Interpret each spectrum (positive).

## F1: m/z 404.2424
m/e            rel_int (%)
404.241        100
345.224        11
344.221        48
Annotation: Best ion formula, uncertain: C23H34NO5+. Observed at 308 s.
Assigned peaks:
- m/z 404.241 precursor
- m/z 344.221 C21H30NO3+

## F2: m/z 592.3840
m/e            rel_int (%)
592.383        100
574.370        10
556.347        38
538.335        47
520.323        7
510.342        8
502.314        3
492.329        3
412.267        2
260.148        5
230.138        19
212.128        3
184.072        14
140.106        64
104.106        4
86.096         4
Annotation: Best ion formula, uncertain: C33H54NO8+. A better scan would help confirm this. Observed at 312 s.
Assigned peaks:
- m/z 592.383 precursor
- m/z 574.370 C33H52NO7+
- m/z 538.335 C29H48NO8+
- m/z 510.342 C28H48NO7+
- m/z 502.314 C29H44NO6+
- m/z 492.329 C28H46NO6+
- m/z 260.148 C12H22NO5+
- m/z 230.138 C11H20NO4+
- m/z 212.128 C11H18NO3+
- m/z 184.072 C9H12O4+•
- m/z 140.106 C8H14NO+
- m/z 104.106 C5H14NO+
- m/z 86.096 C5H12N+

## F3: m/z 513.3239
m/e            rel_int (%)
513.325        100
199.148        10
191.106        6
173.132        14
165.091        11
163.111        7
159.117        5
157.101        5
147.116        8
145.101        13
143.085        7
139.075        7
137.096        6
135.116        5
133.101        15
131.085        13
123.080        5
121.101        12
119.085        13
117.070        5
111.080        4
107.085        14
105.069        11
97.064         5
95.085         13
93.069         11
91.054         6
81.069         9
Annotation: Candidate ion formulas, none certain: C28H49O6S+ (score 0.86, explains 100%). The first would be C28H48O6S as [M+H]+. If C28H49O6S+: fragment formulas: 199.148 C15H19+, 191.106 C12H15O2+, 173.132 C13H17+, 165.091 C10H13O2+, 163.111 C11H15O+, 159.117 C12H15+, 157.101 C12H13+, 147.116 C11H15+, 145.101 C11H13+, 143.085 C11H11+, 139.075 C8H11O2+, 137.096 C9H13O+, 135.116 C10H15+, 133.101 C10H13+, 131.085 C10H11+, 123.080 C8H11O+, 121.101 C9H13+, 119.085 C9H11+, 117.070 C9H9+, 111.080 C7H11O+, 107.085 C8H11+, 105.069 C8H9+, 97.064 C6H9O+, 95.085 C7H11+, 93.069 C7H9+, 91.054 C7H7+, 81.069 C6H9+. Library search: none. Observed at 313 s.

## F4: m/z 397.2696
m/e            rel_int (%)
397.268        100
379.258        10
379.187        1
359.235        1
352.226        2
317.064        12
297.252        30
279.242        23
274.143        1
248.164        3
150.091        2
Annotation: Best ion formula, uncertain: C21H37N2O5+. Observed at 315 s.
Assigned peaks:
- m/z 397.268 precursor
- m/z 379.258 C21H35N2O4+
- m/z 297.252 C17H33N2O2+
- m/z 279.242 C17H31N2O+
- m/z 248.164 C15H22NO2+
- m/z 150.091 C9H12NO+

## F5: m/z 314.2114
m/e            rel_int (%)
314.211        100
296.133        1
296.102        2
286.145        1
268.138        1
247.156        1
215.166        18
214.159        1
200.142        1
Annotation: Candidate ion formulas, none certain: C20H28NO2+ (score 0.79, explains 56%). The first would be C20H27NO2 as [M+H]+. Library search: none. Observed at 315 s.

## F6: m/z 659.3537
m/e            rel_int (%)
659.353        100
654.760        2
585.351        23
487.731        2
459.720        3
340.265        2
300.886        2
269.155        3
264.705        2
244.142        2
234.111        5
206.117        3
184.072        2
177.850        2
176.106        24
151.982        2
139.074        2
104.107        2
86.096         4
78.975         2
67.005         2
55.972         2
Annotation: Mass differences fit C2H2O3 to 585.351. By mass alone: 104.107 C5H14NO+, 86.096 C5H12N+. Formula: undetermined. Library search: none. Observed at 317 s.

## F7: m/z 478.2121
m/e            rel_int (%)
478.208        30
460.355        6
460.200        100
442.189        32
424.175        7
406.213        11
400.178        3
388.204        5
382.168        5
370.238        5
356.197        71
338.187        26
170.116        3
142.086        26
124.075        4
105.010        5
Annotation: Mass differences fit H2O to 460.200, 2 H2O to 442.189. By mass alone: 142.086 C7H12NO2+. Formula: undetermined. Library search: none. Observed at 317 s.

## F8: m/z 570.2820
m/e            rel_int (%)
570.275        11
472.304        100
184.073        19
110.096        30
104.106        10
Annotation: Tentatively the lipid LPS 22:6 (C28H44NO9P, [M+H]+). This spectrum alone may not be enough to confirm it. Observed at 320 s.
Assigned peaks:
- m/z 570.275 precursor
- m/z 472.304 C28H42NO5+
- m/z 184.073 C5H15NO4P+
- m/z 110.096 C7H12N+
- m/z 104.106 C5H14NO+

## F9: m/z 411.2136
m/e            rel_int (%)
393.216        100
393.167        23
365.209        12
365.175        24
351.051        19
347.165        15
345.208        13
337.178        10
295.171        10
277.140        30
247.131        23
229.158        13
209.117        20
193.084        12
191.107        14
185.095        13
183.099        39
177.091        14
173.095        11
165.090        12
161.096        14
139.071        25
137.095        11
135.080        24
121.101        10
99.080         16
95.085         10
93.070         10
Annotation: By mass alone: 137.095 C9H13O+, 135.080 C9H11O+, 121.101 C9H13+, 99.080 C6H11O+, 95.085 C7H11+, 93.070 C7H9+. Formula: undetermined. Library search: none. Observed at 322 s.

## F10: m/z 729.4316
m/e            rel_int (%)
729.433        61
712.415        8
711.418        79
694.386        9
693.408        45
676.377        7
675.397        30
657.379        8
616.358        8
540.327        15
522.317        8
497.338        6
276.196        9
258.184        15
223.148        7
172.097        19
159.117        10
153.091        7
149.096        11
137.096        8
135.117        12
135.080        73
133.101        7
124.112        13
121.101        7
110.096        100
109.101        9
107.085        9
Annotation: Likely formula C40H60N2O10 ([M+H]+, ion C40H61N2O10+). A better scan would help confirm this. Observed at 323 s.
Assigned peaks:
- m/z 729.433 precursor
- m/z 711.418 C40H59N2O9+
- m/z 693.408 C40H57N2O8+
- m/z 675.397 C40H55N2O7+
- m/z 540.327 C29H48O9+•
- m/z 258.184 C17H24NO+
- m/z 223.148 C17H19+
- m/z 172.097 C8H14NO3+
- m/z 159.117 C12H15+
- m/z 153.091 C9H13O2+
- m/z 149.096 C10H13O+
- m/z 137.096 C9H13O+
- m/z 135.117 C10H15+
- m/z 135.080 C9H11O+
- m/z 133.101 C10H13+
- m/z 124.112 C8H14N+
- m/z 121.101 C9H13+
- m/z 110.096 C7H12N+
- m/z 109.101 C8H13+
- m/z 107.085 C8H11+

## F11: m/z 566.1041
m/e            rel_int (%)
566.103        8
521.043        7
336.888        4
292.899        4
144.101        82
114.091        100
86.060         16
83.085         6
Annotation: By mass alone: 144.101 C7H14NO2+, 114.091 C6H12NO+, 86.060 C4H8NO+, 83.085 C6H11+. Formula: undetermined. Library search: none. Observed at 329 s.

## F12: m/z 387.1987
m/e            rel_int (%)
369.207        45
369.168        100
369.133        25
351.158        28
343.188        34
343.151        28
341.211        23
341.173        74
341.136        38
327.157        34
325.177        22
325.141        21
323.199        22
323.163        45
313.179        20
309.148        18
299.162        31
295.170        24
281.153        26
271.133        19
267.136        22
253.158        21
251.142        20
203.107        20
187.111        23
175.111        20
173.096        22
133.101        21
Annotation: Ion formula C17H32NaO8+; adduct and structure open. This ion alone may not settle the call. Observed at 329 s.

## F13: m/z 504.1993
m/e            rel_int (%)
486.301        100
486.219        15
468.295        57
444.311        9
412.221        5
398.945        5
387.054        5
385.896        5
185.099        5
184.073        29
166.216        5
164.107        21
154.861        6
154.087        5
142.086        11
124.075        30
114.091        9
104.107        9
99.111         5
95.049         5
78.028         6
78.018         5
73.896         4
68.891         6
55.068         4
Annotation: By mass alone: 124.075 C7H10NO+, 104.107 C5H14NO+. Formula: undetermined. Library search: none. Observed at 331 s.

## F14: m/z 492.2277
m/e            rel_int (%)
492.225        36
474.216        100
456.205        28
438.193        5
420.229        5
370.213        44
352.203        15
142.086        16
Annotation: Mass differences fit H2O to 474.216, 2 H2O to 456.205. By mass alone: 142.086 C7H12NO2+. Formula: undetermined. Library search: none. Observed at 333 s.

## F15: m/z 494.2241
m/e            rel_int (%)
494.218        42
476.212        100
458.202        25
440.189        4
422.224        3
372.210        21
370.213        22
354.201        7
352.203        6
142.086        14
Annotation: Mass differences fit H2O to 476.212, 2 H2O to 458.202. By mass alone: 142.086 C7H12NO2+. Formula: undetermined. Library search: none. Observed at 334 s.

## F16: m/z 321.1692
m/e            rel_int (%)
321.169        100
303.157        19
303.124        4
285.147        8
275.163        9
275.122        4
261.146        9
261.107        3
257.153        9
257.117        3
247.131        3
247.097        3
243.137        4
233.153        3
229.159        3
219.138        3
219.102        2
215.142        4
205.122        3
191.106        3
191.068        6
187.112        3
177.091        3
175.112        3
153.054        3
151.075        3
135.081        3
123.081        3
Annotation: Ion formula C18H25O5+; adduct and structure open. A better scan would help confirm this. Observed at 340 s.
Assigned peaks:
- m/z 321.169 precursor
- m/z 303.157 C18H23O4+
- m/z 285.147 C18H21O3+
- m/z 275.163 C17H23O3+
- m/z 257.153 C17H21O2+
- m/z 247.131 C15H19O3+
- m/z 243.137 C16H19O2+
- m/z 233.153 C15H21O2+
- m/z 229.159 C16H21O+
- m/z 219.138 C14H19O2+
- m/z 215.142 C15H19O+
- m/z 205.122 C13H17O2+
- m/z 191.106 C12H15O2+
- m/z 177.091 C11H13O2+
- m/z 153.054 C8H9O3+
- m/z 151.075 C9H11O2+
- m/z 135.081 C9H11O+
- m/z 123.081 C8H11O+

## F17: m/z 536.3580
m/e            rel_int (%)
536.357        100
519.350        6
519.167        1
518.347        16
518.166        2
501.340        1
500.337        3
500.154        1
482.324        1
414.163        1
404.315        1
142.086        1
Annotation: Best ion formula, uncertain: C30H50NO7+. Observed at 340 s.
Assigned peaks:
- m/z 536.357 precursor
- m/z 518.347 C30H48NO6+
- m/z 482.324 C30H44NO4+

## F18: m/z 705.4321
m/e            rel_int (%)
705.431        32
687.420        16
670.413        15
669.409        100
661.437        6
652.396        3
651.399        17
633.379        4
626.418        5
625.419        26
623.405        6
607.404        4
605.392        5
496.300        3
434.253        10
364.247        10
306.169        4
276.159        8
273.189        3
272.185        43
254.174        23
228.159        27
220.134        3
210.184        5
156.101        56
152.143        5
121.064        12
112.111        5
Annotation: Mass differences fit H2O to 687.420, 2 H2O to 669.409, 3 H2O to 651.399. Candidate ion formulas, none certain: C38H61N2O10+ (score 0.73, explains 86%). The first would be C38H60N2O10 as [M+H]+. If C38H61N2O10+: assigned ions: 687.420 C38H59N2O9+, 669.409 C38H57N2O8+, 651.399 C38H55N2O7+, 625.419 C37H57N2O6+, 623.405 C37H55N2O6+, 605.392 C37H53N2O5+, 434.253 C24H36NO6+, 364.247 C21H34NO4+, 272.185 C14H26NO4+, 254.174 C14H24NO3+, 228.159 C12H22NO3+, 210.184 C13H24NO+, 156.101 C8H14NO2+, 152.143 C10H18N+, 121.064 C8H9O+, 112.111 C7H14N+. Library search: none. Observed at 341 s.

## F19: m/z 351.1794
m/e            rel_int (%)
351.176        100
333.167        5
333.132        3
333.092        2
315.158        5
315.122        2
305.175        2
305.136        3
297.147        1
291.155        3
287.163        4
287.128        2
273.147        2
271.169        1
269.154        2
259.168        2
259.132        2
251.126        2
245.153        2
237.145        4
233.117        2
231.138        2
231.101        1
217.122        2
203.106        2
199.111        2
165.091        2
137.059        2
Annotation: Mass differences fit H2O to 333.167, 2 H2O to 315.158, C2H6O to 305.136, CH2O2 + H2O to 287.163. By mass alone: 137.059 C8H9O2+. Formula: undetermined. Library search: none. Observed at 341 s.

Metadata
Source given for the study: environmental samples
MS platform: LTQ Orbitrap Elite
Study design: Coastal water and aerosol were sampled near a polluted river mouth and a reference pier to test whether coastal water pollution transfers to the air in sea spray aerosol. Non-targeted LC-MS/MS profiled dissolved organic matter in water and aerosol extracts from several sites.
Latitude and longitude as deposited: 32.87 N, 117.26 W
Material: seawater or river water
Extract: PPL solid-phase extraction
Method: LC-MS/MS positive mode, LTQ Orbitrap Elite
Setting: surf zone
Title: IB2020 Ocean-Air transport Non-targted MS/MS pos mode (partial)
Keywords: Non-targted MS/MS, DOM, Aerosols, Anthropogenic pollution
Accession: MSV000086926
